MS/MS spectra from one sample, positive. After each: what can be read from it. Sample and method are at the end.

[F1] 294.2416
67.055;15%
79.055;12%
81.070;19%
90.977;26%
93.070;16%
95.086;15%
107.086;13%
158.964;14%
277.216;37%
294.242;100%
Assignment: Precursor loses NH3 to 277.216. Fragments with one fitting formula: 107.086 C8H11+, 95.086 C7H11+, 93.070 C7H9+, 81.070 C6H9+, 79.055 C6H7+, 67.055 C5H7+. Formula: undetermined. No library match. Retention 7.2 min. CE 40.

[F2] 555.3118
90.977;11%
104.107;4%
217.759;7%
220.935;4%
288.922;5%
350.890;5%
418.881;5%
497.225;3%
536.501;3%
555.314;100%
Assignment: Fragments with one fitting formula: 104.107 C5H14NO+. Commonly read as 104.107 (choline), though other structures fit. Formula: undetermined. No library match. Retention 7.1 min. CE 40.

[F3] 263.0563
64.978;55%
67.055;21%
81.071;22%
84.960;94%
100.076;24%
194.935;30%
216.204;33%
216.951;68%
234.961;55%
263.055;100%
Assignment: Fragments with one fitting formula: 100.076 C5H10NO+, 67.055 C5H7+. Formula: undetermined. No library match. The spectrum may be mixed. Retention 7.2 min. CE 40.

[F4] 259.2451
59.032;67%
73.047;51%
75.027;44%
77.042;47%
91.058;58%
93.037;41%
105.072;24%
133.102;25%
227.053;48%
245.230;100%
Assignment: Formula: undetermined. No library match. The spectrum may be mixed. Retention 7.1 min. CE 40.

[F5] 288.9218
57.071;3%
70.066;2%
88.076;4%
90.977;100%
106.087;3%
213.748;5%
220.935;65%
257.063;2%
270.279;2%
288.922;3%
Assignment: Likely inorganic or metal-containing ion. Estimated probability 0.80. Retention 7.1 min. CE 40.

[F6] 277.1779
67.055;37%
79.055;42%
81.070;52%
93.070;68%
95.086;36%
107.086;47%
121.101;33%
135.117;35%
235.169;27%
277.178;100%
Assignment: Tentative composition C15H26NaO3+. This scan alone may not settle the call. Estimated probability 0.71. The spectrum may be mixed. Retention 7.2 min. CE 40.
Peak formulas, by exact mass: 277.178 C15H26NaO3+ (precursor); 235.169 C15H23O2+ (loss of H3NaO); 135.117 C10H15+; 121.101 C9H13+; 107.086 C8H11+; 95.086 C7H11+; 93.070 C7H9+; 81.070 C6H9+; 79.055 C6H7+; 67.055 C5H7+

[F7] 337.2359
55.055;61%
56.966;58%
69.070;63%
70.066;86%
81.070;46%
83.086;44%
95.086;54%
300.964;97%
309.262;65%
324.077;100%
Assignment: Fragments with one fitting formula: 95.086 C7H11+, 83.086 C6H11+, 81.070 C6H9+, 70.066 C4H8N+, 69.070 C5H9+, 55.055 C4H7+. Commonly read as 70.066 (proline immonium), though other structures fit. Formula: undetermined. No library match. The spectrum may be mixed. Retention 7.2 min. CE 40.

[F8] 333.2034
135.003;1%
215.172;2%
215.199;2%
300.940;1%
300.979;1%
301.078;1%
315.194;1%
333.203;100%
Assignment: Tentative composition C18H30NaO4+. This scan alone may not settle the call. Retention 7.1 min. CE 40.

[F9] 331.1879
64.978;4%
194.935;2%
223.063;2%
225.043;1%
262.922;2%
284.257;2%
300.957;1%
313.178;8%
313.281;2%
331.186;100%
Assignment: Precursor loses H2O to 313.178. Formula: undetermined. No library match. Retention 7.1 min. CE 40.

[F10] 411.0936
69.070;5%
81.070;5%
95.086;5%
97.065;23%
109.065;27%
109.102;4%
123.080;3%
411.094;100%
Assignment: Fragments with one fitting formula: 109.102 C8H13+, 109.065 C7H9O+, 97.065 C6H9O+, 95.086 C7H11+, 81.070 C6H9+, 69.070 C5H9+. Tentative formulas, best first: C19H15N4O7+ (100% of fragment height); C18H19O11+ (91% of fragment height). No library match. The spectrum may be mixed. Retention 7.1 min. CE 40.

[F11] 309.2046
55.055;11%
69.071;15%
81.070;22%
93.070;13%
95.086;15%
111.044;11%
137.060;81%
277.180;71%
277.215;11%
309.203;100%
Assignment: Precursor loses CH4O to 277.180. Fragments with one fitting formula: 111.044 C6H7O2+, 95.086 C7H11+, 93.070 C7H9+, 81.070 C6H9+, 69.071 C5H9+, 55.055 C4H7+. Formula: undetermined. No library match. Retention 7.1 min. CE 40.

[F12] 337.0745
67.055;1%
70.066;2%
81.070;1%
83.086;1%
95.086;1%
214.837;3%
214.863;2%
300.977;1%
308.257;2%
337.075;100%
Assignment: Fragments with one fitting formula: 95.086 C7H11+, 83.086 C6H11+, 81.070 C6H9+, 70.066 C4H8N+, 67.055 C5H7+. Commonly read as 70.066 (proline immonium), though other structures fit. Formula: undetermined. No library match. Retention 7.1 min. CE 40.

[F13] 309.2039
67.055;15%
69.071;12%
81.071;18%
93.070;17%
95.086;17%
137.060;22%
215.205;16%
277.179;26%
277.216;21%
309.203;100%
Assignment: Precursor loses CH4O to 277.179. Fragments with one fitting formula: 95.086 C7H11+, 93.070 C7H9+, 81.071 C6H9+, 69.071 C5H9+, 67.055 C5H7+. Formula: undetermined. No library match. The spectrum may be mixed. Retention 7.2 min. CE 40.

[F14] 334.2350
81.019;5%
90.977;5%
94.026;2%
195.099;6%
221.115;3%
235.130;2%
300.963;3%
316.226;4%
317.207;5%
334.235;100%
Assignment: Likely formula C18H33NO3 ([M+Na]+, ion C18H33NNaO3+). Estimated probability 0.83. Retention 7.2 min. CE 40.
Peak formulas, by exact mass: 334.235 C18H33NNaO3+ (precursor); 316.226 C18H31NNaO2+ (loss of H2O); 235.130 C12H20NaO3+ (loss of C6H13N); 221.115 C11H18NaO3+; 195.099 C9H16NaO3+; 94.026 C3H5NNaO+

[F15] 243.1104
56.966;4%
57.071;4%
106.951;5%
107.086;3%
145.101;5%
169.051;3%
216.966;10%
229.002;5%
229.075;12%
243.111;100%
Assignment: Fragments with one fitting formula: 169.051 C9H5N4+, 145.101 C11H13+, 107.086 C8H11+. Formula: undetermined. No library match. The spectrum may be mixed. Retention 7.1 min. CE 40.

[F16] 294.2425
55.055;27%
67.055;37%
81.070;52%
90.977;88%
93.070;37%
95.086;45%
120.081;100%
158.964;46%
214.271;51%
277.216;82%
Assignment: Tentative composition C18H32NO2+. Estimated probability 0.59. The spectrum may be mixed. Retention 7.1 min. CE 40.
Peak formulas, by exact mass: 277.216 C18H29O2+ (loss of NH3); 120.081 C8H10N+; 95.086 C7H11+; 93.070 C7H9+; 81.070 C6H9+; 67.055 C5H7+; 55.055 C4H7+

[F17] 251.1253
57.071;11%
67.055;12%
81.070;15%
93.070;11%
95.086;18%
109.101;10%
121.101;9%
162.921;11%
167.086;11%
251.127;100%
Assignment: Tentative composition C12H20NaO4+. Estimated probability 0.51. The spectrum may be mixed. Retention 7.2 min. CE 40.
Peak formulas, by exact mass: 251.127 C12H20NaO4+ (precursor); 121.101 C9H13+; 109.101 C8H13+; 95.086 C7H11+; 93.070 C7H9+; 81.070 C6H9+; 67.055 C5H7+; 57.071 C4H9+

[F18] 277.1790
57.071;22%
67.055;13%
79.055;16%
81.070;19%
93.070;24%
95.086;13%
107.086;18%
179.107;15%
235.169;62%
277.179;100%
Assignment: Precursor loses C2H2O to 235.169. Tentative formulas, best first: C17H25O3+ (93% of fragment height). If C17H25O3+: main product ions: 235.169 C15H23O2+, 179.107 C11H15O2+, 107.086 C8H11+, 95.086 C7H11+, 93.070 C7H9+, 81.070 C6H9+, 79.055 C6H7+, 67.055 C5H7+, 57.071 C4H9+. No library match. The spectrum may be mixed. Retention 7.2 min. CE 40.

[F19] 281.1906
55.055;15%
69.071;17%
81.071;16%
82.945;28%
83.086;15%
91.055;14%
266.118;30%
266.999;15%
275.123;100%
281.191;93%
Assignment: Fragments with one fitting formula: 91.055 C7H7+, 83.086 C6H11+, 81.071 C6H9+, 69.071 C5H9+, 55.055 C4H7+. Formula: undetermined. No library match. The spectrum may be mixed. Retention 7.1 min. CE 40.

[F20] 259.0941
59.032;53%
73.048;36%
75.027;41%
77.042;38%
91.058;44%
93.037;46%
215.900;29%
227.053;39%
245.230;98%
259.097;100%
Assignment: Formula: undetermined. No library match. The spectrum may be mixed. Retention 7.2 min. CE 40.

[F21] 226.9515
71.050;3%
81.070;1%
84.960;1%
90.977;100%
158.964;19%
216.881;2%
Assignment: Likely salt cluster ion: C3H3O6Na4+. Estimated probability 0.97. Retention 7.2 min. CE 40.

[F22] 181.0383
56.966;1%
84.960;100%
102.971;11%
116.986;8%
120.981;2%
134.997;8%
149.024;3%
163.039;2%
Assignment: Likely inorganic or metal-containing ion. Estimated probability 0.80. Retention 7.1 min. CE 40.

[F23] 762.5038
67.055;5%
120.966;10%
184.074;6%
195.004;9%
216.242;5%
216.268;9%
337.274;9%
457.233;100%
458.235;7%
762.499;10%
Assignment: [M+Na]+ of C41H74NO8P; a weak lead is LNAPE 18:2/N-18:2, CCCCCC=CCC=CCCCCCCCC(=O)NCCOP(=O)(O)OCC(O)COC(=O)CCCCCCCC=CCC=CCCCCC or something close to it. Estimated probability 0.54. Retention 7.2 min. CE 40.
Peak formulas, by exact mass: 762.499 C41H74NNaO8P+ (precursor); 457.233 C21H39NaO7P+; 195.004 C3H9NaO6P+; 67.055 C5H7+
Candidates for C41H74NO8P [M+Na]+, with the chance of each: LNAPE 18:2/N-18:2, CCCCCC=CCC=CCCCCCCCC(=O)NCCOP(=O)(O)OCC(O)COC(=O)CCCCCCCC=CCC=CCCCCC, p=0.54; none of these, p=0.46

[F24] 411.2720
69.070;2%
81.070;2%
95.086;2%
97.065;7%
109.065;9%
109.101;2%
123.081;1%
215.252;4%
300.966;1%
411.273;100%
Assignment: Fragments with one fitting formula: 123.081 C8H11O+, 109.101 C8H13+, 109.065 C7H9O+, 97.065 C6H9O+, 95.086 C7H11+, 81.070 C6H9+, 69.070 C5H9+. Formula: undetermined. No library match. The spectrum may be mixed. Retention 7.2 min. CE 40.

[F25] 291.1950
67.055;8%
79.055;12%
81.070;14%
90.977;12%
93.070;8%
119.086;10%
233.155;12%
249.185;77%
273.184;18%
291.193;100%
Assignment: Precursor loses C2H2O to 249.185. Tentative formulas, best first: C18H27O3+ (80% of fragment height). If C18H27O3+: assigned ions: 249.185 C16H25O2+, 233.155 C15H21O2+, 119.086 C9H11+, 93.070 C7H9+, 81.070 C6H9+, 79.055 C6H7+, 67.055 C5H7+. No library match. The spectrum may be mixed. Retention 7.1 min. CE 40.

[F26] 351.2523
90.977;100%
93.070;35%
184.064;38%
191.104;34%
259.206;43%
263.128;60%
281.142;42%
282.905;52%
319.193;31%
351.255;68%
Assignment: Fragments with one fitting formula: 93.070 C7H9+. Formula: undetermined. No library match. The spectrum may be mixed. Retention 7.1 min. CE 40.

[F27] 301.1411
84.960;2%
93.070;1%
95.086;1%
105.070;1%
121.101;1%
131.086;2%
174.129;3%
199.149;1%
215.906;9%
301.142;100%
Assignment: Tentative composition C16H22NaO4+. This scan alone may not settle the call. Retention 7.1 min. CE 40.

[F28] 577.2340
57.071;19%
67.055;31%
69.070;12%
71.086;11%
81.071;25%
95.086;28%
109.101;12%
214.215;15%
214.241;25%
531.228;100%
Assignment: Tentative formulas, best first: C35H33N2O6+ (78% of fragment height). If right, neutral C35H32N2O6, [M+H]+. If C35H33N2O6+: fragments: 531.228 C34H31N2O4+, 109.101 C8H13+, 95.086 C7H11+, 81.071 C6H9+, 71.086 C5H11+, 69.070 C5H9+, 67.055 C5H7+, 57.071 C4H9+. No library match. The spectrum may be mixed. Retention 7.1 min. CE 40.

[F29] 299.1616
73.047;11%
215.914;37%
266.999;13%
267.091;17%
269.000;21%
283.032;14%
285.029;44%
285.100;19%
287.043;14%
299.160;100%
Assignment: Formula: undetermined. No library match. Retention 7.2 min. CE 40.

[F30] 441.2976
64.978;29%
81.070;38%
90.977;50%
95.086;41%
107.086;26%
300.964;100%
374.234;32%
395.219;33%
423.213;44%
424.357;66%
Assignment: Fragments with one fitting formula: 107.086 C8H11+, 95.086 C7H11+, 81.070 C6H9+. Formula: undetermined. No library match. The spectrum may be mixed. Retention 7.1 min. CE 40.

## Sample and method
Organism or sample type: Triticum aestivum
Acquired on: Thermo Q Exactive HF-X Orbitrap
Sample: method: positive polarity, C18; strain: Zhoumai 22; extract: 80% methanol; material: grain; chromatography: Reversed phase; Thermo Hypersil GOLD C18 (100 x 2.1mm, 1.9um); sample source: wheat grains
Data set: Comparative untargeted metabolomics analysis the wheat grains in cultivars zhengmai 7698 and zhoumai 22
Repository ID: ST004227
